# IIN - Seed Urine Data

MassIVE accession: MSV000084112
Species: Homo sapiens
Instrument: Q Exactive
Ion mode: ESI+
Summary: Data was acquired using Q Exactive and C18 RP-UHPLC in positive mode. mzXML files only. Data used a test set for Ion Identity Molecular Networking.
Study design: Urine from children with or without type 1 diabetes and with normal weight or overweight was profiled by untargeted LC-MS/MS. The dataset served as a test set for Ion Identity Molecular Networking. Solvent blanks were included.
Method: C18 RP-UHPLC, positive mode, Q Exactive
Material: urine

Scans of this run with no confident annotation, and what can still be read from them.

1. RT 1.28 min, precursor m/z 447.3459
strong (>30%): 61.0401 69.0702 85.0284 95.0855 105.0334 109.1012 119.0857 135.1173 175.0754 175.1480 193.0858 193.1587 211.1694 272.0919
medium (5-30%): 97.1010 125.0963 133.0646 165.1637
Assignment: Tentative composition C28H47O4+. This scan alone may not settle the call.
Peaks:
69.0702: C5H9+
85.0284: C4H5O2+
95.0855: C7H11+
97.1010: C7H13+
105.0334: C7H5O+
109.1012: C8H13+
119.0857: C9H11+
125.0963: C8H13O+
133.0646: C9H9O+
135.1173: C10H15+
165.1637: C12H21+
175.0754: C11H11O2+
175.1480: C13H19+
193.0858: C11H13O3+
193.1587: C13H21O+
211.1694: C13H23O2+

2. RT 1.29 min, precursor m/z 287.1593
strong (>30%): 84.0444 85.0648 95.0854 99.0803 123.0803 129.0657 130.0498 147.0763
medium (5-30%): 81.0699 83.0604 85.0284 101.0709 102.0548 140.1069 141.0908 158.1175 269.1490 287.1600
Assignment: Ion C13H23N2O5+, likely [M+H]+ of C13H22N2O5; structure open. Class: Carboxylic acids and derivatives.
Peaks:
81.0699: C6H9+
83.0604: C4H7N2+
84.0444: C4H6NO+
85.0284: C4H5O2+
85.0648: C5H9O+
95.0854: C7H11+ loss of C6H12N2O5
99.0803: C6H11O+ loss of C7H12N2O4
101.0709: C4H9N2O+ loss of C9H14O4
102.0548: C4H8NO2+ loss of C9H15NO3
123.0803: C8H11O+ loss of C5H12N2O4
129.0657: C5H9N2O2+ loss of C8H14O3
130.0498: C5H8NO3+ loss of C8H15NO2
140.1069: C8H14NO+ loss of C5H9NO4
141.0908: C8H13O2+ loss of C5H10N2O3
147.0763: C5H11N2O3+ loss of C8H12O2
158.1175: C8H16NO2+ loss of C5H7NO3
269.1490: C13H21N2O4+ loss of H2O
287.1600: precursor

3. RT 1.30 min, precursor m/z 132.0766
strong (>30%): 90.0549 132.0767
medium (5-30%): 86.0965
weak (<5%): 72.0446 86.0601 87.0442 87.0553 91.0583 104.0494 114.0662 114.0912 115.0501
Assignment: Tentatively Creatine, CN(CC(=O)O)C(=N)N or a related isomer (C4H9N3O2, [M+H]+). Class: Carboxylic acids and derivatives.
Possible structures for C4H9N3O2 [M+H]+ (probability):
Creatine, CN(CC(=O)O)C(=N)N: 44%
none of these: 56%
Peaks:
90.0549: C3H8NO2+ loss of CH2N2
132.0767: precursor

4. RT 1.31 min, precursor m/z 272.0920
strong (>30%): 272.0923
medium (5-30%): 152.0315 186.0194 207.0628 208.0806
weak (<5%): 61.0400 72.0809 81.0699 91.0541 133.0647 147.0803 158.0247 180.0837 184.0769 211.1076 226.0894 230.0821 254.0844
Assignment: Tentative composition C10H19NNaO4S+.
Possible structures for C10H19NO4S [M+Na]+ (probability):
N-acetylfelinine*, CC(=O)NC(CSC(C)(C)CCO)C(=O)O: 30%
none of these: 70%
Peaks:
72.0809: C4H10N+
81.0699: C6H9+ loss of C4H10NNaO4S
91.0541: C7H7+ loss of C3H12NNaO4S
133.0647: C9H9O+ loss of CH10NNaO3S
147.0803: C10H11O+ loss of H8NNaO3S
152.0315: C5H7NNaO3+ loss of C5H12OS
158.0247: C4H9NNaO2S+ loss of C6H10O2
180.0837: C10H14NS+ loss of H5NaO4
184.0769: C7H15NNaOS+ loss of C3H4O3
186.0194: C5H9NNaO3S+ loss of C5H10O
230.0821: C8H17NNaO3S+ loss of C2H2O
272.0923: precursor

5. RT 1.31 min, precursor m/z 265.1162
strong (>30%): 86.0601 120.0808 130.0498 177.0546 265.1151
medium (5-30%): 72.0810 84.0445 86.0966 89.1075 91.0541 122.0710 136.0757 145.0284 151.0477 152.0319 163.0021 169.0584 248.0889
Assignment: Tentative composition C11H18N2NaO4+. This scan alone may not settle the call.
Peaks:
72.0810: C4H10N+ loss of C7H8NNaO4
84.0445: C4H6NO+ loss of C7H12NNaO3
86.0601: C4H8NO+ loss of C7H10NNaO3
86.0966: C5H12N+ loss of C6H6NNaO4
89.1075: C4H13N2+ loss of C7H5NaO4
91.0541: C7H7+ loss of C4H11N2NaO4
120.0808: C8H10N+ loss of C3H8NNaO4
130.0498: C5H8NO3+ loss of C6H10NNaO
136.0757: C8H10NO+ loss of C3H8NNaO3
145.0284: C9H5O2+ loss of C2H13N2NaO2
151.0477: C5H8N2NaO2+ loss of C6H10O2
152.0319: C5H7NNaO3+ loss of C6H11NO
169.0584: C5H10N2NaO3+ loss of C6H8O
177.0546: C10H9O3+ loss of CH9N2NaO
248.0889: C11H15NNaO4+ loss of NH3
265.1151: precursor

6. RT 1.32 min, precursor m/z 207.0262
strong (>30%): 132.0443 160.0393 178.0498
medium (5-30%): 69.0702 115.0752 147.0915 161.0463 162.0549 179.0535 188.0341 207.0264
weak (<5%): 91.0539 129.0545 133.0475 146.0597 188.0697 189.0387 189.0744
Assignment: Tentative composition C8H8NaO5+. This ion alone may not settle the call. Much of the strong signal is not assigned to this ion.

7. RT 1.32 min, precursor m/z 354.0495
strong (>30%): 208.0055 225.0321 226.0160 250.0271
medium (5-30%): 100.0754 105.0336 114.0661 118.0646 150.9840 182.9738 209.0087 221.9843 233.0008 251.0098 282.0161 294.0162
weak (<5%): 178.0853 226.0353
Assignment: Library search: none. Ranked ion formulas (unconfirmed): C12H12N5O6S+ (90% of fragment height). Low-mass fragments fit 118.0646 C8H8N+, 114.0661 C4H8N3O+, 100.0754 C5H10NO+.

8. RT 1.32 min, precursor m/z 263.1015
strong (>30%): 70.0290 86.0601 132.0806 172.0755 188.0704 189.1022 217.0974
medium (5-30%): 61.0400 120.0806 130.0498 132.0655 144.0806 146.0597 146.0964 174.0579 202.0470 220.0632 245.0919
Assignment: Ion C13H15N2O4+, likely [M+H]+ of C13H14N2O4; structure open. This scan alone may not settle the call.
Possible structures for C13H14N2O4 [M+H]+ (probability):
O=C(O)CC1NC(=O)C(Cc2ccccc2)NC1=O: 17%
2-(3-amino-2,5-dioxopyrrolidin-1-yl)-3-phenylpropanoic acid, NC1CC(=O)N(C(Cc2ccccc2)C(=O)O)C1=O: 3%
6-amino-3-benzyl-1,4-oxazocane-2,5,8-trione, NC1CC(=O)OC(=O)C(Cc2ccccc2)NC1=O: 3%
5-benzyl-1-methyl-3,6-dioxopiperazine-2-carboxylic acid, CN1C(=O)C(Cc2ccccc2)NC(=O)C1C(=O)O: 3%
none of these: 74%
Peaks:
70.0290: C3H4NO+ loss of C10H11NO3
86.0601: C4H8NO+ loss of C9H7NO3
120.0806: C8H10N+ loss of C5H5NO4
130.0498: C5H8NO3+ loss of C8H7NO
132.0655: C5H10NO3+ loss of C8H5NO
132.0806: C9H10N+ loss of C4H5NO4
144.0806: C10H10N+ loss of C3H5NO4
146.0597: C9H8NO+ loss of C4H7NO3
146.0964: C10H12N+ loss of C3H3NO4
172.0755: C11H10NO+ loss of C2H5NO3
188.0704: C11H10NO2+ loss of C2H5NO2
189.1022: C11H13N2O+ loss of C2H2O3
217.0974: C12H13N2O2+ loss of CH2O2
245.0919: C13H13N2O3+ loss of H2O

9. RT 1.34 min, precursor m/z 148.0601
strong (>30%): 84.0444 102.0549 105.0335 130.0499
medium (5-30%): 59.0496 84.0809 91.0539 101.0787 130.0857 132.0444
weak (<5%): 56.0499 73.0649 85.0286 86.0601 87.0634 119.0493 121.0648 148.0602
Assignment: [M+H]+ of C5H9NO4; best candidate, uncertain: glutamic acid, NC(CCC(=O)O)C(=O)O. Class: Carboxylic acids and derivatives.
Possible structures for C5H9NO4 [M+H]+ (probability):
glutamic acid, NC(CCC(=O)O)C(=O)O: 57%
none of these: 43%
Peaks:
56.0499: C3H6N+ loss of C2H4O4
59.0496: C3H7O+ loss of C2H3NO3
73.0649: C4H9O+ loss of CHNO3
84.0444: C4H6NO+ loss of CH2O2 + H2O
85.0286: C4H5O2+ loss of CH5NO2
102.0549: C4H8NO2+ loss of CH2O2
130.0499: C5H8NO3+ loss of H2O
148.0602: precursor

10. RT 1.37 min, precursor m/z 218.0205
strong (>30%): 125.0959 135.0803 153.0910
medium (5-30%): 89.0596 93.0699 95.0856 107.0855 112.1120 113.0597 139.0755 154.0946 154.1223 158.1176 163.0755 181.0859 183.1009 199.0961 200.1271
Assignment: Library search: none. Formula: undetermined. Low-mass fragments fit 113.0597 C6H9O2+.

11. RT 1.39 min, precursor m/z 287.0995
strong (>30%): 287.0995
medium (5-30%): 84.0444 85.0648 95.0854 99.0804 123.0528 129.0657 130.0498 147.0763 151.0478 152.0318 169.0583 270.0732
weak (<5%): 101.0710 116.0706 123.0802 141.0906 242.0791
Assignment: [M+Na]+ of C13H16N2O4; best candidate, uncertain: Phenylacetylglutamine, NC(=O)CCC(NC(=O)Cc1ccccc1)C(=O)O. Class: Carboxylic acids and derivatives.
Possible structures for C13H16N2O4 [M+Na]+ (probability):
Phenylacetylglutamine, NC(=O)CCC(NC(=O)Cc1ccccc1)C(=O)O: 65%
none of these: 35%
Peaks:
84.0444: C4H6NO+
85.0648: C5H9O+
95.0854: C7H11+ loss of C6H5N2NaO4
99.0804: C6H11O+ loss of C7H5N2NaO3
101.0710: C4H9N2O+ loss of C9H7NaO3
116.0706: C5H10NO2+ loss of C8H6NNaO2
123.0528: C4H8N2NaO+ loss of C9H8O3
123.0802: C8H11O+ loss of C5H5N2NaO3
129.0657: C5H9N2O2+ loss of C8H7NaO2
130.0498: C5H8NO3+ loss of C8H8NNaO
141.0906: C8H13O2+ loss of C5H3N2NaO2
147.0763: C5H11N2O3+ loss of C8H5NaO
151.0478: C5H8N2NaO2+ loss of C8H8O2
152.0318: C5H7NNaO3+ loss of C8H9NO
169.0583: C5H10N2NaO3+ loss of C8H6O
242.0791: C12H13NNaO3+ loss of CH3NO
270.0732: C13H13NNaO4+ loss of NH3
287.0995: precursor

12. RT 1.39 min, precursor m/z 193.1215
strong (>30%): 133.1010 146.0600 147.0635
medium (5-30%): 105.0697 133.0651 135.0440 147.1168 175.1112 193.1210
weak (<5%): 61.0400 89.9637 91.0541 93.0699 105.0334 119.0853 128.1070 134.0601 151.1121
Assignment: Ion C12H17O2+, likely [M+H]+ of C12H16O2; structure open. Much of the strong signal is not assigned to this ion.

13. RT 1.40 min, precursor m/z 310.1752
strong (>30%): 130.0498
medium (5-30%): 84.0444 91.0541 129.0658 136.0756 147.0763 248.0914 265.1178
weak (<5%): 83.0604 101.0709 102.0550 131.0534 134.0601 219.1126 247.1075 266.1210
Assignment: Tentative composition C15H24N3O4+. Class: Carboxylic acids and derivatives.
Peaks:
84.0444: C4H6NO+
91.0541: C7H7+
129.0658: C5H9N2O2+ loss of C10H15NO2
130.0498: C5H8NO3+ loss of C10H16N2O
136.0756: C8H10NO+ loss of C7H14N2O3
147.0763: C5H11N2O3+ loss of C10H13NO
265.1178: C13H17N2O4+ loss of C2H7N

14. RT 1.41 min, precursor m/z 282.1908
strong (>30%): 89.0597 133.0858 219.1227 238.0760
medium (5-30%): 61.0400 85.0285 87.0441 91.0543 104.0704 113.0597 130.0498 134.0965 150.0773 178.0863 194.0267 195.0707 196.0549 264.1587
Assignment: Tentative composition C12H28NO6+. This ion alone may not settle the call.
Peaks:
85.0285: C4H5O2+ loss of C8H23NO4
87.0441: C4H7O2+ loss of C8H21NO4
89.0597: C4H9O2+ loss of C8H19NO4
91.0543: C7H7+ loss of C5H21NO6
104.0704: C4H10NO2+ loss of C8H18O4
113.0597: C6H9O2+ loss of C6H19NO4
130.0498: C5H8NO3+ loss of C7H20O3
133.0858: C6H13O3+ loss of C6H15NO3
134.0965: C9H12N+ loss of C3H16O6
219.1227: C10H19O5+ loss of C2H9NO

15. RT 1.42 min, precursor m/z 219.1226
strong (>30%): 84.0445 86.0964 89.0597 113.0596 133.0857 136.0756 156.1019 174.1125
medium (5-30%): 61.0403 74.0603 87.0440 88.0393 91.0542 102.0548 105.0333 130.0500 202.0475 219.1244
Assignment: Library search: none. Formula: undetermined. Low-mass fragments fit 174.1125 C8H16NO3+, 156.1019 C8H14NO2+, 136.0756 C8H10NO+, 133.0857 C6H13O3+, 113.0596 C6H9O2+, 89.0597 C4H9O2+, 87.0440 C4H7O2+, 86.0964 C5H12N+, 84.0445 C4H6NO+, 74.0603 C3H8NO+. Possible markers: 136.0756 (tyrosine immonium), 133.0857 (polyethylene glycol unit), 89.0597 (polyethylene glycol unit).
